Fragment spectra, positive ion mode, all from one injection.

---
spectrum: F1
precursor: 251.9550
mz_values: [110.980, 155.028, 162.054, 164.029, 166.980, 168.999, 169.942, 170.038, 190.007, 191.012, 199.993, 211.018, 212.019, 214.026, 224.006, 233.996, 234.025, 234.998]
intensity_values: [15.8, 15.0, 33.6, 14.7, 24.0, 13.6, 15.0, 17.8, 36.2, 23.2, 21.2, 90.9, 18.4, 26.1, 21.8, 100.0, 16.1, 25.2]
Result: Not annotated. tR 1.1 min.

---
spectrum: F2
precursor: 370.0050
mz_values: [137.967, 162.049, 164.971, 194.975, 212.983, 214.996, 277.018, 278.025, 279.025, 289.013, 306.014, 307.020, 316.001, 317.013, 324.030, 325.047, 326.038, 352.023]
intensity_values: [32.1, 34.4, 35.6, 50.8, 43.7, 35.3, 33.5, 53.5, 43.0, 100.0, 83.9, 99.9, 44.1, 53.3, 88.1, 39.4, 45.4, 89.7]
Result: Probably not a sample metabolite as such: iron adduct ion, FeC13H16NO6S+. A better scan would help confirm this. tR 1.1 min.

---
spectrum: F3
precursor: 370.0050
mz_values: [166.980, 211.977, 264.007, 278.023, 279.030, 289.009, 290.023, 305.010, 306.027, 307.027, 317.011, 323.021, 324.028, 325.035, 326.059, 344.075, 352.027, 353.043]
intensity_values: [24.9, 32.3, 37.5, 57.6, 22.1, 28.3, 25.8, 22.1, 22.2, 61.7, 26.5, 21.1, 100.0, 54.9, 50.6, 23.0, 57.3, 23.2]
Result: Probably not a sample metabolite as such: iron adduct ion, FeC13H16NO6S+. A better scan would help confirm this. tR 1.1 min.

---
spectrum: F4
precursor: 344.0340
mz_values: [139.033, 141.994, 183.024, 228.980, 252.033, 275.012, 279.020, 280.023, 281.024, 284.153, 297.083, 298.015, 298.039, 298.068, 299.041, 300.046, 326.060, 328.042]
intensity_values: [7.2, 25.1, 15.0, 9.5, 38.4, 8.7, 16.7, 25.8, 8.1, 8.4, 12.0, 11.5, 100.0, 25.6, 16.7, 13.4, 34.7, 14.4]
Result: Reads as metal adduct ion. tR 1.2 min.

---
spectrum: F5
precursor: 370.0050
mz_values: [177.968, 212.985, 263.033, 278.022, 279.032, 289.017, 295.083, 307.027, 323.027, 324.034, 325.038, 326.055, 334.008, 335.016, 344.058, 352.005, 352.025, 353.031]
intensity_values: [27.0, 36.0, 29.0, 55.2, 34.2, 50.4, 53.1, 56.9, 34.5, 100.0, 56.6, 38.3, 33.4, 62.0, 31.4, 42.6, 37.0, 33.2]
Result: Probably not a sample metabolite as such: iron adduct ion, FeC13H16NO6S+. A better scan would help confirm this. tR 1.2 min.

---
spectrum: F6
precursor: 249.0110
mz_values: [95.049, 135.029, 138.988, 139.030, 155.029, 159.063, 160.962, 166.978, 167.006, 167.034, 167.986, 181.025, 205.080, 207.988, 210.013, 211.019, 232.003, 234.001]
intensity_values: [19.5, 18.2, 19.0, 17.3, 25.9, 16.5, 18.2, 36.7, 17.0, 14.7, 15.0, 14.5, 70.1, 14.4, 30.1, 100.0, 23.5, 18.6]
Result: No confident match or formula. tR 1.2 min.

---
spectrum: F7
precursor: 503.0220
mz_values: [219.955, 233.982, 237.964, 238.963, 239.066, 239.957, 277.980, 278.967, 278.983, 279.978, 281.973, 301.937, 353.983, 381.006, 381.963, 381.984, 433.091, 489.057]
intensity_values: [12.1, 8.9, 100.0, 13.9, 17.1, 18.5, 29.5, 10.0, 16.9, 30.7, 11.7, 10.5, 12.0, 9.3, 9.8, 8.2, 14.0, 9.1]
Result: Reads as inorganic or metal-containing ion. tR 1.2 min.

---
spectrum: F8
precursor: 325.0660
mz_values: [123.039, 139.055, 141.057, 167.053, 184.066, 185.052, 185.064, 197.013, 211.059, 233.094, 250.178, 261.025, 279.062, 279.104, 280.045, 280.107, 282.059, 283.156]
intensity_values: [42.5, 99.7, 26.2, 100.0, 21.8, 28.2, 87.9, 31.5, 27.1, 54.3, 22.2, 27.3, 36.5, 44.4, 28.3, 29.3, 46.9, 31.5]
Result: Mass differences fit HNCO to 282.059, CH3NO to 280.045. tR 1.2 min.

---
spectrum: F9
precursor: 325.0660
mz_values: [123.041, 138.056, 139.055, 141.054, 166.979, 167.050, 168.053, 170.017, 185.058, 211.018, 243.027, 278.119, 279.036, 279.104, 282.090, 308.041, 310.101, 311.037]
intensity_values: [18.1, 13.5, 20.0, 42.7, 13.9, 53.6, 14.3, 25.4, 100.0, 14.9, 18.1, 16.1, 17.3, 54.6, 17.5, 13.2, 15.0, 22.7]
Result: By mass alone: 138.056 C7H8NO2+. tR 1.2 min.

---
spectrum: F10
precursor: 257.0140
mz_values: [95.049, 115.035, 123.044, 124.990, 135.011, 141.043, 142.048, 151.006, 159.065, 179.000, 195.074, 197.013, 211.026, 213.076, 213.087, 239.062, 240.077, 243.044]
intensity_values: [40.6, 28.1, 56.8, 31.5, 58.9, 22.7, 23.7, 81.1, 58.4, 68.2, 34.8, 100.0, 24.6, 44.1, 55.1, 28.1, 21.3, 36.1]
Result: No annotation. tR 1.2 min.

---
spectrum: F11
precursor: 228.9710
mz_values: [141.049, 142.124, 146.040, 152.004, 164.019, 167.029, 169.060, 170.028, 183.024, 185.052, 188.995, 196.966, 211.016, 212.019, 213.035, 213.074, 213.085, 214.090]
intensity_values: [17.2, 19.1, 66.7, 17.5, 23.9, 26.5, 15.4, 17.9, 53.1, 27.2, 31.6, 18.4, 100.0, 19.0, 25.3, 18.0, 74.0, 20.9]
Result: No confident match or formula. tR 1.2 min.

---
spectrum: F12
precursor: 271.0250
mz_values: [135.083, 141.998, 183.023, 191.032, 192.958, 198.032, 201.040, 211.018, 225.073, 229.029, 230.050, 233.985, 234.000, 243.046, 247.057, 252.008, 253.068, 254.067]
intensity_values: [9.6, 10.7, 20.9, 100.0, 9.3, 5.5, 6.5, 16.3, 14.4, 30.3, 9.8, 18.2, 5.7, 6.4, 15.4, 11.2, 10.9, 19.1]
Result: Tentative composition C9H12NaO6S+. Much of the strong signal is not assigned to this ion. tR 1.3 min.

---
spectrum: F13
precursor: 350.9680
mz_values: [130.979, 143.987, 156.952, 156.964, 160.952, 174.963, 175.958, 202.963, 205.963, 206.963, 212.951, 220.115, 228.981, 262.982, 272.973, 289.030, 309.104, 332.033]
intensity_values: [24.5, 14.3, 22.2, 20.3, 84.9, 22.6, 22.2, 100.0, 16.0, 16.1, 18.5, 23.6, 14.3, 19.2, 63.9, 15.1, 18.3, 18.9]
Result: Reads as inorganic or metal-containing ion. tR 1.4 min.

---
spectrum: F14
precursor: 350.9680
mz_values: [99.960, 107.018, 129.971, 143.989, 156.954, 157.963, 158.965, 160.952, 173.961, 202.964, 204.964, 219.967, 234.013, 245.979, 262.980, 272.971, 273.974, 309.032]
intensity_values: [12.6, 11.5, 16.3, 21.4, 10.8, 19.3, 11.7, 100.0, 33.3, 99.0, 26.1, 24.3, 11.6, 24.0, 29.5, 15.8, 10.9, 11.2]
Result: Reads as inorganic or metal-containing ion. tR 1.4 min.

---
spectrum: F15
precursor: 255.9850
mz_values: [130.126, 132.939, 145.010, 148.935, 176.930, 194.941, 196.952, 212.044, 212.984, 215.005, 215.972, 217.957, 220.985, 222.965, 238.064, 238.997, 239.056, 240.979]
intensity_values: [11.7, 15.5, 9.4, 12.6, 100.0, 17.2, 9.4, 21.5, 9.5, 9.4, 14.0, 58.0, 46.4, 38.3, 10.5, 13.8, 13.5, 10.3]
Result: Reads as inorganic or metal-containing ion. tR 1.4 min.

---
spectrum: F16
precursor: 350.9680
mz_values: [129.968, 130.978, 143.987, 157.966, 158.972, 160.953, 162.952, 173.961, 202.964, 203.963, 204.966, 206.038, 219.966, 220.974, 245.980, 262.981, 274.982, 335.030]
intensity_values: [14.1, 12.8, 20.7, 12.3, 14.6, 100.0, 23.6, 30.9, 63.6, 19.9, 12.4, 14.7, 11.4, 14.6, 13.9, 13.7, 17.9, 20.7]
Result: Reads as inorganic or metal-containing ion. tR 1.4 min.

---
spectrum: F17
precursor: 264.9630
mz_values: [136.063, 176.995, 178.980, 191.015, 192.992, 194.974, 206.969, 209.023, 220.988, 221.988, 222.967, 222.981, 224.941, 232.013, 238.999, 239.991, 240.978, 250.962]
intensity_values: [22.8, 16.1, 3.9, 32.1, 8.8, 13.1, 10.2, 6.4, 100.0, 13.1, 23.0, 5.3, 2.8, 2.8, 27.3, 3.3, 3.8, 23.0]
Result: Reads as inorganic or metal-containing ion. tR 1.4 min.

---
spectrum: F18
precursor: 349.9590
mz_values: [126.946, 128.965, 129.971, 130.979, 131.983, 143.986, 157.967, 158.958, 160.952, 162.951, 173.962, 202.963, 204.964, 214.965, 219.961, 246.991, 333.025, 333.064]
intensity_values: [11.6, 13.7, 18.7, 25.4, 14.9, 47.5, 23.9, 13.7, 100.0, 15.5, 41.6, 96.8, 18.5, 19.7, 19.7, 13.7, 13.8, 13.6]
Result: Reads as inorganic or metal-containing ion. tR 1.5 min.

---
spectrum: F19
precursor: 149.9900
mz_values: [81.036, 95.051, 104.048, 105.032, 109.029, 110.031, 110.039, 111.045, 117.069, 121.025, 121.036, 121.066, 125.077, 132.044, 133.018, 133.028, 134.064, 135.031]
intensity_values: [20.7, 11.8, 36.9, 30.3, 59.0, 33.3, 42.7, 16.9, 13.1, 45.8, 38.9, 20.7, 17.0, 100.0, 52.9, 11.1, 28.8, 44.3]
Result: Unknown. tR 1.5 min.

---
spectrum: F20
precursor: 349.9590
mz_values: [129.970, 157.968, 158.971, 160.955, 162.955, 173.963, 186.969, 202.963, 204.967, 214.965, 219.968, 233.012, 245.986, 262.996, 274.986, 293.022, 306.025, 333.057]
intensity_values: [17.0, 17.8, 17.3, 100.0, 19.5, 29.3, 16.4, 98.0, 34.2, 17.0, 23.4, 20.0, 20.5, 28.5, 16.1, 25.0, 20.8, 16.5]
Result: Reads as inorganic or metal-containing ion. A better scan would help confirm this. tR 1.5 min.

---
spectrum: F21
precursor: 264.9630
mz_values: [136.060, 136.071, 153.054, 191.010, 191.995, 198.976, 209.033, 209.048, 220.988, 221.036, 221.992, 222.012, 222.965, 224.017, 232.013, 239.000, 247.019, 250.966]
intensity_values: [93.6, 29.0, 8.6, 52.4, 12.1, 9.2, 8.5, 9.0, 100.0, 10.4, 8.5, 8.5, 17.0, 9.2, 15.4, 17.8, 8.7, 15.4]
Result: Reads as inorganic or metal-containing ion. A better scan would help confirm this. tR 1.5 min.

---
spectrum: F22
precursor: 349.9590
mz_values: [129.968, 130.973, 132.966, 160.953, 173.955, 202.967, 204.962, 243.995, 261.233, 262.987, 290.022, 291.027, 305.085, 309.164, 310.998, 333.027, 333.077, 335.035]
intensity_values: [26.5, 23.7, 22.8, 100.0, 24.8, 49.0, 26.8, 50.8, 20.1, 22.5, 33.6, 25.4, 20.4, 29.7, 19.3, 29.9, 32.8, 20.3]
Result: Reads as inorganic or metal-containing ion. A better scan would help confirm this. tR 1.5 min.

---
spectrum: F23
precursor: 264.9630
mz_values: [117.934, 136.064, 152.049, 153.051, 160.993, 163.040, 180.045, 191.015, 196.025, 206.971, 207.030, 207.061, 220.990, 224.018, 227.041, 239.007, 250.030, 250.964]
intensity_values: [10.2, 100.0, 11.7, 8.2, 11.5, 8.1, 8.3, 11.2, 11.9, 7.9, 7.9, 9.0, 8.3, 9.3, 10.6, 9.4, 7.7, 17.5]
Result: Reads as inorganic or metal-containing ion. A better scan would help confirm this. tR 1.5 min.

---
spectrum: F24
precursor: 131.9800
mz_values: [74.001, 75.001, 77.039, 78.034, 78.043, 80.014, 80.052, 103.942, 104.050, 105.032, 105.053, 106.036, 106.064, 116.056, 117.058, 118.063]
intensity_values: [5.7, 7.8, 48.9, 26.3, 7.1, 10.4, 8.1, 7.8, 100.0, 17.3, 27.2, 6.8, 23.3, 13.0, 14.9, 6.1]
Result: No annotation. tR 1.5 min.

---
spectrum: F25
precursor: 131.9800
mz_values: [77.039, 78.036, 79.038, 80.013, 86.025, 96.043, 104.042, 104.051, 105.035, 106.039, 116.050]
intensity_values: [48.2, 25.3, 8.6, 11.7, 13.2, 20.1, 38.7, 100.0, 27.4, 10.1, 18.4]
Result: Unassigned. tR 1.5 min.

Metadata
Sample origin: Lecanicillium psalliotae
Acquired on: Xevo TQ MS
Study design: Pure cultures of the hyperparasitic fungus Lecanicillium psalliotae were grown on different solid substrates (oats, brown rice, white rice, coffee) to compare their metabolite profiles. Runs include blanks and a pooled QC.
Run details: medium: brown rice; strain: H35
Dataset: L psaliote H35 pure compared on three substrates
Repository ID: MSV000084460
